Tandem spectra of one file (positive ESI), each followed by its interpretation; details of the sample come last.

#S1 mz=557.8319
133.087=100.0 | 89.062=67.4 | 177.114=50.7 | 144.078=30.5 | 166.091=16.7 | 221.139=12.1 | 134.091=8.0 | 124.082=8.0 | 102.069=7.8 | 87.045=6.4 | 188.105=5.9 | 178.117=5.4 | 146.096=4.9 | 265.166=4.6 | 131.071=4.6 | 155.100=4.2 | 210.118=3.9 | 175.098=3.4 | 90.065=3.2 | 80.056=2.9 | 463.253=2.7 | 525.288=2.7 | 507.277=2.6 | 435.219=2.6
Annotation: By mass alone: 87.045 C4H7O2+. Formula: undetermined. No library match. Observed at 243 s.

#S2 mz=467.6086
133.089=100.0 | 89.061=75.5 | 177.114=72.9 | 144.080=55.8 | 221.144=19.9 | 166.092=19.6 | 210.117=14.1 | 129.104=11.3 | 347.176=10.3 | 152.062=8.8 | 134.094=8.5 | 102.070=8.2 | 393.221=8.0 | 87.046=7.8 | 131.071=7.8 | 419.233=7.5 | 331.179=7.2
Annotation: By mass alone: 129.104 C6H13N2O+, 89.061 C4H9O2+. Commonly read as 89.061 (polyethylene glycol unit), though other structures fit. Formula: undetermined. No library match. Observed at 254 s.

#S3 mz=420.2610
121.066=100.0 [C8H9O+ (*CCOc1ccccc1)] | 165.092=30.5 [C10H13O2+ (*CCOCCOc1ccccc1)] | 93.071=17.2 [C7H9+] | 89.061=15.1 [C4H9O2+ (*CCOCCO)] | 133.089=9.3 | 147.082=8.6 [C10H11O+] | 91.058=6.3 | 77.039=5.5 [C6H5+ phenyl] | 119.050=5.0 [C8H7O+] | 177.114=4.0 [C8H17O4+ (*CCOCCOCCOCCO)] | 369.245=3.8
Annotation: [M+NH4]+ of C20H34O8, probably OCCOCCOCCOCCOCCOCCOCCOc1ccccc1. (p = 0.77). Observed at 259 s.
Ranked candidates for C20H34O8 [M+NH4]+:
- 0.77 OCCOCCOCCOCCOCCOCCOCCOc1ccccc1
- 0.23 not listed

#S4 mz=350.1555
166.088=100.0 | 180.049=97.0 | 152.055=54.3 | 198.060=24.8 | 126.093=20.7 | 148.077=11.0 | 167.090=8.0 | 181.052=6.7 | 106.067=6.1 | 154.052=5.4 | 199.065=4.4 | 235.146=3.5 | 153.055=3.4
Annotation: By mass alone: 154.052 C7H8NO3+, 126.093 C7H12NO+, 106.067 C7H8N+. Ranked ion formulas (unconfirmed): C15H29NO4PS+ (93% of fragment height); C17H24N3O3S+ (100% of fragment height). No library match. Observed at 261 s.

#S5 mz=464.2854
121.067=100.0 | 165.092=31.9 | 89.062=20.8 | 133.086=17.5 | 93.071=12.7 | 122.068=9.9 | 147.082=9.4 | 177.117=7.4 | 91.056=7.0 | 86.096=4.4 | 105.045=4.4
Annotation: Ion formula C22H42NO9+; adduct and structure open. This scan alone may not settle the call. Some main peaks are unassigned, so the spectrum may be mixed. Observed at 264 s.

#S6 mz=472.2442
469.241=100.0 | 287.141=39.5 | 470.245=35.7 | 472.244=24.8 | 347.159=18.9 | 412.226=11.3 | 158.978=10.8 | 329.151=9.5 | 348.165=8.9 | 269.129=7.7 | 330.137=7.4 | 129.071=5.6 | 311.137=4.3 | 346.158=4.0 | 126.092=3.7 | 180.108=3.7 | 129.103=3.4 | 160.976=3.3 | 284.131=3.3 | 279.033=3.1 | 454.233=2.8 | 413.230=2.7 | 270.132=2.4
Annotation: Ion formula C25H34N3O6+; adduct and structure open. This scan alone may not settle the call. Some main peaks are unassigned, so the spectrum may be mixed. Observed at 264 s.

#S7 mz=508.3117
121.066=100.0 [C8H9O+ (*CCOc1ccccc1)] | 165.092=39.5 [C10H13O2+ (*CCOCCOc1ccccc1)] | 89.062=18.6 | 93.071=14.6 [C7H9+] | 133.087=14.6 | 147.081=11.1 [C10H11O+] | 209.119=10.2 [C12H17O3+ (*CCOCCOCCOc1ccccc1)] | 177.113=10.1 [C8H17O4+ (*CCOCCOCCOCCO)] | 122.071=8.1 | 91.058=6.2 | 166.096=4.7 | 119.088=4.4 | 134.092=4.0 | 135.083=3.5 | 491.287=3.0 | 191.112=2.9 | 220.935=2.8 | 399.293=2.5 | 103.051=2.4 | 129.103=2.2 | 178.117=2.1 | 240.021=2.1
Annotation: [M+NH4]+ of C24H42O10, probably OCCOCCOCCOCCOCCOCCOCCOCCOCCOc1ccccc1. Class: Phenol ethers. (p = 0.75). Observed at 268 s.
Ranked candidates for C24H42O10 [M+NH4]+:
- 0.75 OCCOCCOCCOCCOCCOCCOCCOCCOCCOc1ccccc1
- 0.25 not listed

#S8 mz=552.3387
121.066=100.0 [C8H9O+ (*CCOc1ccccc1)] | 165.092=42.7 [C10H13O2+ (*CCOCCOc1ccccc1)] | 133.086=29.5 | 89.061=19.5 [C4H9O2+ (*CCOCCO)] | 177.113=15.3 [C8H17O4+ (*CCOCCOCCOCCO)] | 209.119=11.0 [C12H17O3+ (*CCOCCOCCOc1ccccc1)] | 93.072=10.5 [C7H9+] | 147.080=10.0 | 122.070=7.5 | 535.310=5.5 | 87.045=4.6 [C4H7O2+] | 149.100=3.2 | 119.050=3.1 | 166.096=3.1 | 103.056=2.9 | 163.077=2.4 | 191.108=2.4 | 77.041=2.3 | 134.091=2.3 | 91.056=2.3 | 136.076=2.1 | 536.316=2.1 | 131.071=1.8 | 129.102=1.7 | 163.112=1.7 | 210.121=1.7 | 257.133=1.7 | 433.197=1.6
Annotation: [M+NH4]+ of C26H46O11, probably OCCOCCOCCOCCOCCOCCOCCOCCOCCOCCOc1ccccc1. Class: Phenol ethers. (p = 0.73). Observed at 271 s.
Ranked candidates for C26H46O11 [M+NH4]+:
- 0.73 OCCOCCOCCOCCOCCOCCOCCOCCOCCOCCOc1ccccc1
- 0.27 not listed

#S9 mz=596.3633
121.066=100.0 [C8H9O+ (*CCOc1ccccc1)] | 165.092=72.5 [C10H13O2+ (*CCOCCOc1ccccc1)] | 133.087=46.8 | 89.062=20.0 | 209.117=16.4 [C12H17O3+ (*CCOCCOCCOc1ccccc1)] | 177.114=15.2 [C8H17O4+ (*CCOCCOCCOCCO)] | 147.082=13.3 [C10H11O+] | 470.268=12.8 | 596.358=10.1 | 468.251=9.4 | 86.098=8.7 | 93.072=8.7 | 579.330=8.6 | 593.333=7.8 | 122.070=6.9 | 166.094=6.7 | 201.127=5.1 | 469.250=4.8 | 207.102=4.7 [C12H15O3+] | 253.143=4.7 | 175.099=4.7 | 594.332=4.4 | 289.153=4.2 | 344.174=4.2 | 345.159=4.0 | 471.266=3.9 | 221.139=3.7 | 343.157=3.7
Annotation: [M+NH4]+ of C28H50O12, probably OCCOCCOCCOCCOCCOCCOCCOCCOCCOCCOCCOc1ccccc1. Class: Phenol ethers. (p = 0.71). Observed at 274 s.
Ranked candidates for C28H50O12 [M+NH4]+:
- 0.71 OCCOCCOCCOCCOCCOCCOCCOCCOCCOCCOCCOc1ccccc1
- 0.29 not listed

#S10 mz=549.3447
300.184=100.0 [C18H24N2O2+•] | 299.177=50.6 [C18H23N2O2+] | 549.343=26.1 [precursor] | 301.188=20.1 | 425.268=19.2 | 424.260=10.0 [C25H34N3O3+] | 426.271=6.7 | 302.192=1.6 | 285.162=1.4 | 227.155=1.2 | 427.279=1.1
Annotation: Likely formula C32H44N4O4 ([M+H]+, ion C32H45N4O4+). Class: Tetrapyrroles and derivatives. This scan alone may not settle the call. (p = 0.88). Observed at 276 s.

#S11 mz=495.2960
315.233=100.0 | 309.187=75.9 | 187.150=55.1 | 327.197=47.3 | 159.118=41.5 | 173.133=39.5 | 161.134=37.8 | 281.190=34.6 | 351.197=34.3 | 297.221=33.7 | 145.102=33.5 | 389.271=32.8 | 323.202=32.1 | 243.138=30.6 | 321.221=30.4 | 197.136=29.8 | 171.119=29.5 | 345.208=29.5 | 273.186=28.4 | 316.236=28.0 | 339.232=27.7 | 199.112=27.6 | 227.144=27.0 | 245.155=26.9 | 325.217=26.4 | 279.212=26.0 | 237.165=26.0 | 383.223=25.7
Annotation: Neutral losses: C6H12O6 to 315.233. By mass alone: 173.133 C13H17+, 171.119 C13H15+, 161.134 C12H17+, 159.118 C12H15+, 145.102 C11H13+. Formula: undetermined. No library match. Observed at 277 s.

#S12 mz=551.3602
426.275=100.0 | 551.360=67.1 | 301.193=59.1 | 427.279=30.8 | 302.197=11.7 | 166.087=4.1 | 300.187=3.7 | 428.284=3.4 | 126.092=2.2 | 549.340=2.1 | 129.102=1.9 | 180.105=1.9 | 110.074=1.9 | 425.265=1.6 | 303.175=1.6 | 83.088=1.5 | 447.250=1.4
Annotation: Best ion formula, uncertain: C32H47N4O4+. Observed at 280 s.

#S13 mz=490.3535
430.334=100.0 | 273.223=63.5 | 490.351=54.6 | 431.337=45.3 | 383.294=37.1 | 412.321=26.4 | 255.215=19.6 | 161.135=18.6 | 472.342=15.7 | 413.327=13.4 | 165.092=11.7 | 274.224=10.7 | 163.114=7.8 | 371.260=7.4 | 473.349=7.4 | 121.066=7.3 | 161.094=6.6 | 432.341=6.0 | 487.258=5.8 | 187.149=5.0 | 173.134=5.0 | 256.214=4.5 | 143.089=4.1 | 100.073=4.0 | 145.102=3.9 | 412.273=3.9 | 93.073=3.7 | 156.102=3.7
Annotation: Neutral losses: C2H4O2 to 430.334. By mass alone: 161.135 C12H17+. Formula: undetermined. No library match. Observed at 283 s.

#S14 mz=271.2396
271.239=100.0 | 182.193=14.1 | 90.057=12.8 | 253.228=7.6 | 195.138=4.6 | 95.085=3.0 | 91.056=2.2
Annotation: Best ion formula, uncertain: C15H31N2O2+. This scan alone may not settle the call. Observed at 297 s.

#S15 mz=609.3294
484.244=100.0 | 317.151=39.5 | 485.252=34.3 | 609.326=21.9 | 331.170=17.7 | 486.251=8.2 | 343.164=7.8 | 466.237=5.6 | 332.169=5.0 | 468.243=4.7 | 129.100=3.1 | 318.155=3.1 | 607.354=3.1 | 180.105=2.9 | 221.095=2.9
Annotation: Best ion formula, uncertain: C33H45N4O7+. This scan alone may not settle the call. Observed at 298 s.

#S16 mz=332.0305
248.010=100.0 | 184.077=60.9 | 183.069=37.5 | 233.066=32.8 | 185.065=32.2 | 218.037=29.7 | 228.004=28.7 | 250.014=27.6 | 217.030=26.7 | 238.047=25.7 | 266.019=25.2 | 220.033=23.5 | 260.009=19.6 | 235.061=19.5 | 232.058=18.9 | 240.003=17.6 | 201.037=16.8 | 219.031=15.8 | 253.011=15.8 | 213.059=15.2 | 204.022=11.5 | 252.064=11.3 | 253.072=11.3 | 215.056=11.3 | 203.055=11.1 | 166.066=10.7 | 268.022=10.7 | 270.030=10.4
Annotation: Neutral losses: HPO3 to 252.064. Formula: undetermined. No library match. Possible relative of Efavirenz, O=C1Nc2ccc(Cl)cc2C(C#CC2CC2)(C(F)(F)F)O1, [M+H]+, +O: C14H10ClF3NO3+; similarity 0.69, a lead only. Observed at 336 s.

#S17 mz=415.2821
415.282=100.0 [precursor] | 413.265=26.8 | 357.279=17.1 | 397.312=7.0 | 135.118=6.2 [C10H15+] | 252.038=6.2 | 147.116=5.0 | 121.102=4.8 [C9H13+] | 189.165=4.4 [C14H21+] | 395.224=4.4 | 159.119=4.3 [C12H15+] | 221.156=4.2 [C14H21O2+] | 163.148=4.1 | 149.135=4.1 [C11H17+] | 107.085=3.8 | 187.149=3.7 [C14H19+] | 358.285=3.7 | 321.261=3.6 [C24H33+ (H7NaO4 lost)] | 339.271=3.2 [C24H35O+ (H5NaO3 lost)] | 181.122=3.2 [C9H18NaO2+] | 207.137=3.2 [C11H20NaO2+] | 119.089=3.2 | 133.104=3.2 | 247.169=3.2 | 123.118=3.1 [C9H15+] | 359.290=2.8 | 232.036=2.8 | 175.150=2.5 [C13H19+]
Annotation: Ion formula C24H40NaO4+; adduct and structure open. Class: Steroids and steroid derivatives. (p = 1.00). Observed at 358 s.

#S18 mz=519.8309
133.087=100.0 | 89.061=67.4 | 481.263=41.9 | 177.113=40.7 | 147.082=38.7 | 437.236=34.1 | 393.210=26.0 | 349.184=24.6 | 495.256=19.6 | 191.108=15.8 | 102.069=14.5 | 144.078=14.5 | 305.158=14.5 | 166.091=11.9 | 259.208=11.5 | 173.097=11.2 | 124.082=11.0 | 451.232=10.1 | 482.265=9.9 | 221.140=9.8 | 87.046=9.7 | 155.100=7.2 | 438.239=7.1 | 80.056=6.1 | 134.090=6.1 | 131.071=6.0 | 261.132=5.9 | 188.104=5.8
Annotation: By mass alone: 89.061 C4H9O2+, 87.046 C4H7O2+. Commonly read as 89.061 (polyethylene glycol unit), though other structures fit. Formula: undetermined. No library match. Observed at 370 s.

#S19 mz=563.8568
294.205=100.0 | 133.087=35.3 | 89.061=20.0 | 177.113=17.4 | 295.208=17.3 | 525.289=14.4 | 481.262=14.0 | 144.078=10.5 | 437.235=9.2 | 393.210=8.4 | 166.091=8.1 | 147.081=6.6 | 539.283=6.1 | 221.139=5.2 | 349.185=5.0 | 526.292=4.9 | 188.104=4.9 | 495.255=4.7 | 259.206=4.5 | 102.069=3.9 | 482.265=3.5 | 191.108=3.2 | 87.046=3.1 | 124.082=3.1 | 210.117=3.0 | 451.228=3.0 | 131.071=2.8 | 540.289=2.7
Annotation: By mass alone: 89.061 C4H9O2+. Commonly read as 89.061 (polyethylene glycol unit), though other structures fit. Formula: undetermined. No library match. Observed at 373 s.

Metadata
Source: Homo sapiens
Instrument: maXis
Preparation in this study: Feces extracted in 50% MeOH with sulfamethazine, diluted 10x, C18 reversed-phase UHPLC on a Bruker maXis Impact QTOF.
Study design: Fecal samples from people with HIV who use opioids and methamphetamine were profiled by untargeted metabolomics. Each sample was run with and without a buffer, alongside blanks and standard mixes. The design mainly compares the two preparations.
This injection: material: feces; treatment: with buffer; extract: 50% methanol; clinical group: HIV infection with opioid and methamphetamine addiction; method: C18 RP-UHPLC, Bruker maXis Impact
Study: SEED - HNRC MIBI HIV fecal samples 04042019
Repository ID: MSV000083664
